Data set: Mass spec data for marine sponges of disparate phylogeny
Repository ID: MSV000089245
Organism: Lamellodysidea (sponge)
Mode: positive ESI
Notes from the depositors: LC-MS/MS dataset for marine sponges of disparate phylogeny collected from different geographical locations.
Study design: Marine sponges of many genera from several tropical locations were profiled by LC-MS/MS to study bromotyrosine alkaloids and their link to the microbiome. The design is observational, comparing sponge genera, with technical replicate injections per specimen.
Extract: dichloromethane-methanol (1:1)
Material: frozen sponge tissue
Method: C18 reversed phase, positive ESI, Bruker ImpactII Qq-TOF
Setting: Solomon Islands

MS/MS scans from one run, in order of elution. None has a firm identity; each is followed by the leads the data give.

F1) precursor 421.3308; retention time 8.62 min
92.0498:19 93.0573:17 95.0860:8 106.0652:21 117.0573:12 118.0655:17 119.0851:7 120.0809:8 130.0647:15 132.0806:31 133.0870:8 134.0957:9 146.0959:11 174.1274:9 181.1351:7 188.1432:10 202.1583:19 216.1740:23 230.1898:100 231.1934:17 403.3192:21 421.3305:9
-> Neutral losses: H2O to 403.3192. Low-mass fragments fit 119.0851 C9H11+, 118.0655 C8H8N+, 106.0652 C7H8N+, 95.0860 C7H11+, 92.0498 C6H6N+. No confident formula. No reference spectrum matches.

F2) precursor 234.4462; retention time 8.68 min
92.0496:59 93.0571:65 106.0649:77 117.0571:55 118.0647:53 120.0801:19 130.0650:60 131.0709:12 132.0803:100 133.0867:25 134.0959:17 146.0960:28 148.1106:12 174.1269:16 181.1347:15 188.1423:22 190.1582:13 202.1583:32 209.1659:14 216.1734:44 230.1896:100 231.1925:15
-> No confident formula. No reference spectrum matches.

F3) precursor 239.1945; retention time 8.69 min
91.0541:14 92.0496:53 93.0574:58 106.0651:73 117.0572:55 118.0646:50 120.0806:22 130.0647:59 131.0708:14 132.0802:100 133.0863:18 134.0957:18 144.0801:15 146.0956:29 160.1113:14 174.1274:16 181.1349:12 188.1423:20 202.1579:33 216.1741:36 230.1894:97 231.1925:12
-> No confident formula. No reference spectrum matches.

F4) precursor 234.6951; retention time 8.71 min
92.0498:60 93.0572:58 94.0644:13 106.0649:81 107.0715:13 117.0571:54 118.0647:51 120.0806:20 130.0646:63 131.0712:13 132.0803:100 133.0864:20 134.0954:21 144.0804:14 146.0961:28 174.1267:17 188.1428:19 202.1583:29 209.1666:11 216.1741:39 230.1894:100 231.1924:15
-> No confident formula. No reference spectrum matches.

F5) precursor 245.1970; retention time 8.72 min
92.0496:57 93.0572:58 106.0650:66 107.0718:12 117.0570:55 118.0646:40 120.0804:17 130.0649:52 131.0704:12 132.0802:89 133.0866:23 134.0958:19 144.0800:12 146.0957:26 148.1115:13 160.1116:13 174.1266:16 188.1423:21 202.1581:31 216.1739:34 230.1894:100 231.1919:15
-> No confident formula. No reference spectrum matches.

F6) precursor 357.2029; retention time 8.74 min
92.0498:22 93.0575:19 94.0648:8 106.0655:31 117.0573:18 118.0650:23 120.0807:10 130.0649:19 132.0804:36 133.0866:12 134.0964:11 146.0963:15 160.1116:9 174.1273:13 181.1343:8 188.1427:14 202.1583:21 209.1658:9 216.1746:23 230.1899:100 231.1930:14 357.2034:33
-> Low-mass fragments fit 118.0650 C8H8N+, 106.0655 C7H8N+, 94.0648 C6H8N+, 92.0498 C6H6N+. Formula candidates: C18H33N2OS2+ (score 0.13, explains 92%); C17H29N2O6+ (score 0.10, explains 96%). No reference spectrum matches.

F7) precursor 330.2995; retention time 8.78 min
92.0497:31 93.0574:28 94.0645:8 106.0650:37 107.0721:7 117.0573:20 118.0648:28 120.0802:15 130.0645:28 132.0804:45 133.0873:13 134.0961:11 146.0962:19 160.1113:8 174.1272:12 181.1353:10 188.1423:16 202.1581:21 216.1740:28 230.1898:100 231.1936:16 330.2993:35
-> Tentative composition C19H40NO3+.

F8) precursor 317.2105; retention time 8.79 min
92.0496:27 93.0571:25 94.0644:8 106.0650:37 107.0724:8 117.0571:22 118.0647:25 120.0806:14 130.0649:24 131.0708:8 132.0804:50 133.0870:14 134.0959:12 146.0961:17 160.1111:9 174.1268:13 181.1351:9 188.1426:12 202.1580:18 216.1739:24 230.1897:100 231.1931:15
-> Low-mass fragments fit 106.0650 C7H8N+, 94.0644 C6H8N+, 92.0496 C6H6N+. No confident formula. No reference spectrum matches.

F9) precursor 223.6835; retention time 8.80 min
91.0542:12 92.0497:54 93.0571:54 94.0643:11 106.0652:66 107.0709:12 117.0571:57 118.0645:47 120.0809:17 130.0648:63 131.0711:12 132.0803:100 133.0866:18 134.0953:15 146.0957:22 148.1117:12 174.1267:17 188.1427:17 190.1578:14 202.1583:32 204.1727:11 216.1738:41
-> No confident formula. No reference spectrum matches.

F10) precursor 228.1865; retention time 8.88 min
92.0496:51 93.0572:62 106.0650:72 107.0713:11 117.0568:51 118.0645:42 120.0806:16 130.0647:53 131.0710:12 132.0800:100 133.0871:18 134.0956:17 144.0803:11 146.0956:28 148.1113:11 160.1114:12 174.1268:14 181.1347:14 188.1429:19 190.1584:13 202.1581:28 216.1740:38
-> No confident formula. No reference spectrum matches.

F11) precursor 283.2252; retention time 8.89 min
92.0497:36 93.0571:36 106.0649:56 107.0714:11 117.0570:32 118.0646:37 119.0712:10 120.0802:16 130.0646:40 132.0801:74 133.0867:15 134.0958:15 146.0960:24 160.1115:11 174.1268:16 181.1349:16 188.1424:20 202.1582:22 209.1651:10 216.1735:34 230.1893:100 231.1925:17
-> Low-mass fragments fit 119.0712 C5H11O3+. No confident formula. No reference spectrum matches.

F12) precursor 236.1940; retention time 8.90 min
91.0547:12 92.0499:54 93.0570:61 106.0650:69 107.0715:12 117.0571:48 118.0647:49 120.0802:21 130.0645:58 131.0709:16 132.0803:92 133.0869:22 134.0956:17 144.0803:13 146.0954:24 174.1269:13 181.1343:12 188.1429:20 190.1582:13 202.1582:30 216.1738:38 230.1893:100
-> No confident formula. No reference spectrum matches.

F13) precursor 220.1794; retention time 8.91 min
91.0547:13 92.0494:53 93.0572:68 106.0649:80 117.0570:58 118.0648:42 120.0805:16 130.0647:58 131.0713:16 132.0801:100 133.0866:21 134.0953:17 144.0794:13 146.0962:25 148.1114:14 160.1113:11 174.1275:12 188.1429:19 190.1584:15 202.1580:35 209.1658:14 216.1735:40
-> Low-mass fragments fit 118.0648 C8H8N+, 106.0649 C7H8N+, 92.0494 C6H6N+, 91.0547 C7H7+. Formula candidates: C13H22N3+ (score 0.09, explains 65%). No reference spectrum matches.

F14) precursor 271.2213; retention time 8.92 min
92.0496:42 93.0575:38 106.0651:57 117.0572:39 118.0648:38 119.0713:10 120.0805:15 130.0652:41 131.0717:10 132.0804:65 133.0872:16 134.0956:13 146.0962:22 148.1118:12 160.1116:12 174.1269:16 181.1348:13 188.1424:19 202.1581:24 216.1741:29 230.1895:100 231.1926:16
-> No confident formula. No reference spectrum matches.

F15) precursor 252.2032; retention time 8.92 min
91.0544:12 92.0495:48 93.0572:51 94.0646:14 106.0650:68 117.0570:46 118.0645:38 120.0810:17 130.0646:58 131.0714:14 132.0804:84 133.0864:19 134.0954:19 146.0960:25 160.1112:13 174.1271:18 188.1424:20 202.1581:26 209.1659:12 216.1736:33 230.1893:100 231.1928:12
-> No confident formula. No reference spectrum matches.

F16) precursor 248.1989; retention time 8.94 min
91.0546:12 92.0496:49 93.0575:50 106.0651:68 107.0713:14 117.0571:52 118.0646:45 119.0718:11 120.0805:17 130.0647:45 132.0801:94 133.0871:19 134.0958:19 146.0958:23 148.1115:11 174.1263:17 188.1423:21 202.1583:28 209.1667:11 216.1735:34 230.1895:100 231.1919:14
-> Ion C16H26NO+, likely [M+H]+ of C16H25NO; structure open. Estimated probability 0.73.
Annotated peaks: 91.0546: C7H7+ | 92.0496: C6H6N+ | 93.0575: C6H7N+• | 106.0651: C7H8N+ | 117.0571: C8H7N+• | 118.0646: C8H8N+

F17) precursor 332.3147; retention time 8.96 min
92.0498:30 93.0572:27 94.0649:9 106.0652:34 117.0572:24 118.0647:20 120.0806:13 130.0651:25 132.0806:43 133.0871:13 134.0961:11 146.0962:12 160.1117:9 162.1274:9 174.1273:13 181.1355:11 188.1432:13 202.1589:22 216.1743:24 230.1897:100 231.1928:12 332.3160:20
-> Low-mass fragments fit 118.0647 C8H8N+, 106.0652 C7H8N+, 94.0649 C6H8N+, 92.0498 C6H6N+. No confident formula. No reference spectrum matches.

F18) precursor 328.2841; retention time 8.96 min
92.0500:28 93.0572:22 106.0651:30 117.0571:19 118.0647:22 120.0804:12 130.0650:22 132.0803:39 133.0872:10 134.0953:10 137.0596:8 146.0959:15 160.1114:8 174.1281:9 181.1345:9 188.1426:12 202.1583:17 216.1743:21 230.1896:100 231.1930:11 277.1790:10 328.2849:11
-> Tentative composition C19H38NO3+. Estimated probability 0.60.
Annotated peaks: 92.0500: C6H6N+ | 93.0572: C6H7N+• | 106.0651: C7H8N+ | 118.0647: C8H8N+ | 137.0596: C8H9O2+ | 328.2849: precursor

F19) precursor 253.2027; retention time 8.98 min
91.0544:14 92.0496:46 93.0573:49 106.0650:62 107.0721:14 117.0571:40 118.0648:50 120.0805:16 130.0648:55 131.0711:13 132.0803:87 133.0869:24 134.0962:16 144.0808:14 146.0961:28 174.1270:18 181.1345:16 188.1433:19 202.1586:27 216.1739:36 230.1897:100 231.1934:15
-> Low-mass fragments fit 106.0650 C7H8N+, 92.0496 C6H6N+. No confident formula. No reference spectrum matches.

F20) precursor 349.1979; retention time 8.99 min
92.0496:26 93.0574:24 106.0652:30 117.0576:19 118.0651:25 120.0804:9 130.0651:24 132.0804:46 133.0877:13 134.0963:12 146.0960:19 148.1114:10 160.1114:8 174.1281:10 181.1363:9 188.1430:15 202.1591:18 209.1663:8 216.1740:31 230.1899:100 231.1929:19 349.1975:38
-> Low-mass fragments fit 118.0651 C8H8N+, 106.0652 C7H8N+, 92.0496 C6H6N+. No confident formula. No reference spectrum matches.

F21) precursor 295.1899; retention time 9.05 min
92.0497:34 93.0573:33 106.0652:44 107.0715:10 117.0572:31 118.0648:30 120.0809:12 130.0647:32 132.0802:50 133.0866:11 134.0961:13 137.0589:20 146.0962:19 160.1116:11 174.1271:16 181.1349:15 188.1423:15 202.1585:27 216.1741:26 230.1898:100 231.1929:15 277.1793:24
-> Neutral losses: H2O to 277.1793. Low-mass fragments fit 118.0648 C8H8N+, 106.0652 C7H8N+, 92.0497 C6H6N+. No confident formula. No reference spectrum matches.

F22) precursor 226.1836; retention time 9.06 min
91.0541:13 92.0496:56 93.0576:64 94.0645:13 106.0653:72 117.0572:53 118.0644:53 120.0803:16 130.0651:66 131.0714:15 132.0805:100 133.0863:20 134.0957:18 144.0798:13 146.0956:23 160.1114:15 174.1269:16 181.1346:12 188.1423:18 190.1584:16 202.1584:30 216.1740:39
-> No confident formula. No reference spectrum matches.
